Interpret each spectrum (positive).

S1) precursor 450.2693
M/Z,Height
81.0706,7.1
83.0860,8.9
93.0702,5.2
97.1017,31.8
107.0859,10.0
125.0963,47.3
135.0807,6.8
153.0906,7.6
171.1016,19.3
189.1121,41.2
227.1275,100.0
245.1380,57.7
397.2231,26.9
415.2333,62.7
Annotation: Best ion formula, uncertain: C21H40NO9+. Eluted at 484 s.
Fragment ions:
  m/z 81.0706 C6H9+
  m/z 83.0860 C6H11+
  m/z 93.0702 C7H9+
  m/z 97.1017 C7H13+
  m/z 107.0859 C8H11+
  m/z 125.0963 C8H13O+
  m/z 135.0807 C9H11O+
  m/z 153.0906 C9H13O2+
  m/z 171.1016 C9H15O3+
  m/z 189.1121 C9H17O4+
  m/z 227.1275 C12H19O4+
  m/z 245.1380 C12H21O5+
  m/z 397.2231 C21H33O7+ (2 H2O + NH3 lost)
  m/z 415.2333 C21H35O8+ (H2O + NH3 lost)

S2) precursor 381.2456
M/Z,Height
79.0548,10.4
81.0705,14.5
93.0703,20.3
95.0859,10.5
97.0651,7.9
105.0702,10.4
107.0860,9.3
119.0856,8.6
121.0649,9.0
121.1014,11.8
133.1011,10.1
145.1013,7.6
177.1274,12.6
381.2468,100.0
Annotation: Ranked ion formulas (unconfirmed): C22H37O3S+ 0.51. If C22H37O3S+: assigned ions: 177.1274 C12H17O+, 145.1013 C11H13+, 133.1011 C10H13+, 121.1014 C9H13+, 121.0649 C8H9O+, 119.0856 C9H11+, 107.0860 C8H11+, 105.0702 C8H9+, 97.0651 C6H9O+, 95.0859 C7H11+, 93.0703 C7H9+, 81.0705 C6H9+, 79.0548 C6H7+. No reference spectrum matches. Eluted at 487 s.

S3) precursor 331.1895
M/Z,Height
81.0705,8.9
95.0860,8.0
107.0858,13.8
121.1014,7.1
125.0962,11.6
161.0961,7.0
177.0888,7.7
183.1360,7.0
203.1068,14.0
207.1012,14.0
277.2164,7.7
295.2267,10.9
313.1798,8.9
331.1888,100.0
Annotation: Neutral losses: H2O to 313.1798. Small ions: 161.0961 C11H13O+, 125.0962 C8H13O+, 121.1014 C9H13+, 107.0858 C8H11+, 95.0860 C7H11+, 81.0705 C6H9+. Formula: undetermined. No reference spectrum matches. Eluted at 483 s.

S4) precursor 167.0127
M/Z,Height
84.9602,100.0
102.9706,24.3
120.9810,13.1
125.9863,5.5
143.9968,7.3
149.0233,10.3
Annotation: Reads as inorganic or metal-containing ion. A better scan would help confirm this. (p = 0.78). Eluted at 488 s.

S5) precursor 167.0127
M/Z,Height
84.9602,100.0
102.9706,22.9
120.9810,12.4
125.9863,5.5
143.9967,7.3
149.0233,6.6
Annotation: Reads as inorganic or metal-containing ion. (p = 0.80). Eluted at 482 s.

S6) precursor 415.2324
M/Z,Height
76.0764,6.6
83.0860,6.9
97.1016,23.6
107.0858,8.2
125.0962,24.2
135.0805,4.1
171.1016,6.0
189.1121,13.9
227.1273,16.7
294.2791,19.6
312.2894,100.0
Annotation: C21H35O8+; most likely C21H34O8 as [M+H]+. No structure assigned. Some main peaks are unassigned, so the spectrum may be mixed. Eluted at 478 s.

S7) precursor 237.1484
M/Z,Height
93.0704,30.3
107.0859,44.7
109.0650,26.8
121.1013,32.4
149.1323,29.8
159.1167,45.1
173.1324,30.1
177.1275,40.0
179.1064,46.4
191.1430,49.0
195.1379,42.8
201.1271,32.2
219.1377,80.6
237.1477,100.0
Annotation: Tentatively CC(=O)C=C(C)C12OOC(C=C1C)CC2(C)C (C14H20O3, [M+H]+). (p = 0.63). Eluted at 486 s.
Possible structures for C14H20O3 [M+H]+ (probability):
  0.63 CC(=O)C=C(C)C12OOC(C=C1C)CC2(C)C
  0.09 CC(=O)C=C(C)C12OC1(C)C1OC1CC2(C)C
  0.03 Appenolide A, CC(=O)CCCCCC=CC1=C(C)C(=O)OC1
  0.25 not listed
Fragment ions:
  m/z 93.0704 C7H9+ (C7H12O3 lost)
  m/z 107.0859 C8H11+ (C6H10O3 lost)
  m/z 109.0650 C7H9O+ (C7H12O2 lost)
  m/z 121.1013 C9H13+ (C5H8O3 lost)
  m/z 149.1323 C11H17+ (C3H4O3 lost)
  m/z 159.1167 C12H15+ (C2H6O3 lost)
  m/z 173.1324 C13H17+ (CH2O2 + H2O lost)
  m/z 177.1275 C12H17O+ (C2H4O2 lost)
  m/z 179.1064 C11H15O2+ (C3H6O lost)
  m/z 191.1430 C13H19O+ (CH2O2 lost)
  m/z 195.1379 C12H19O2+ (C2H2O lost)
  m/z 201.1271 C14H17O+ (2 H2O lost)
  m/z 219.1377 C14H19O2+ (H2O lost)
  m/z 237.1477 C14H21O3+ precursor

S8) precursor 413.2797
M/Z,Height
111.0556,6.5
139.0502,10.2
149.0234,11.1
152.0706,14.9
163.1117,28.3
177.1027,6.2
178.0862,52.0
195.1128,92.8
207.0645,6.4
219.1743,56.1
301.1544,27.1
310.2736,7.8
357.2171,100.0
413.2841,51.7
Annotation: Neutral losses: C4H8 to 357.2171. Ranked ion formulas (unconfirmed): C25H37N2O3+ 0.76. Top candidate: [M+H]+ of C25H36N2O3. If C25H37N2O3+: fragments: 357.2171 C21H29N2O3+, 301.1544 C17H21N2O3+, 219.1743 C15H23O+, 195.1128 C10H15N2O2+, 178.0862 C10H12NO2+, 177.1027 C10H13N2O+, 163.1117 C11H15O+, 152.0706 C8H10NO2+, 149.0234 C8H5O3+, 139.0502 C6H7N2O2+, 111.0556 C5H7N2O+. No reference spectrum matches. Eluted at 483 s.

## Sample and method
Source given for the study: environmental samples
MS platform: Q Exactive
Preparation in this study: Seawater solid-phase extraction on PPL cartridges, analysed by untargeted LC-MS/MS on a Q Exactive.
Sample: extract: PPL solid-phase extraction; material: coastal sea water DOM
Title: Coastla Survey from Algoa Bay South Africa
